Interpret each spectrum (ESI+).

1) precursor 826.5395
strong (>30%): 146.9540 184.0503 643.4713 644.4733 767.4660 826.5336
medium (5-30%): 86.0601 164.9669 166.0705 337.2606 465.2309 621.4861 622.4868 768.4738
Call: Precursor loses C3H9N to 767.4660. Low-mass fragments fit 86.0601 C4H8NO+. Eluted at 5.2 min.

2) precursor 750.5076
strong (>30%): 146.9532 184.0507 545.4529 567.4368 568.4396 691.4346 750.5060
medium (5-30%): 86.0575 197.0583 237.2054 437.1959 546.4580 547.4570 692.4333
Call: Precursor loses C3H9N to 691.4346. Eluted at 5.3 min.

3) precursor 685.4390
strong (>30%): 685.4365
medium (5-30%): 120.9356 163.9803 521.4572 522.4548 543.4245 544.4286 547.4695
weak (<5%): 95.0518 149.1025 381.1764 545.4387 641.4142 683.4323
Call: Tentative composition C42H63NaO4P+. This ion alone may not settle the call. Eluted at 5.4 min.

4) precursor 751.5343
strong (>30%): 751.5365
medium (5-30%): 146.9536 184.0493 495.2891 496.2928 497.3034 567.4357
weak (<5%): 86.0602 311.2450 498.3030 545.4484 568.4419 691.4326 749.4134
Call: Low-mass fragments fit 86.0602 C4H8NO+. Eluted at 5.6 min.

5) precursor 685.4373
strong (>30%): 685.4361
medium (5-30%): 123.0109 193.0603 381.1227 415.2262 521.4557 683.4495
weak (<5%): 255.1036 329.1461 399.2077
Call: Tentative composition C42H63NaO4P+. This ion alone may not settle the call. Eluted at 6.0 min.

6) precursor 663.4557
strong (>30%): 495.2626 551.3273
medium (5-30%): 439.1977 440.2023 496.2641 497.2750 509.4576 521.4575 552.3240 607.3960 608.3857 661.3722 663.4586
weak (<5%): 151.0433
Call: The ion is C42H64O4P+. This scan alone may not settle the call. Eluted at 6.1 min.

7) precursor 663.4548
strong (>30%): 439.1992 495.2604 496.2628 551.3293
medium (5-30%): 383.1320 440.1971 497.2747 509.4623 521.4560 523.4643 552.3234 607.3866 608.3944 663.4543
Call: Tentative composition C42H64O4P+. This scan alone may not settle the call. Some main peaks are unassigned, so the spectrum may be mixed. Eluted at 6.3 min.

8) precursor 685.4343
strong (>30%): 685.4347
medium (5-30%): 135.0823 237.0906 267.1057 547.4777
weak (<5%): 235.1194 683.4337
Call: Tentative composition C42H63NaO4P+. This ion alone may not settle the call. Eluted at 6.3 min.

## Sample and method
Species: Pseudo-nitzschia multistriata
Mass spectrometer: impact HD
Sample: material: cells (endometabolome)
Study: Pseudo-nitzschia multistriata
Accession: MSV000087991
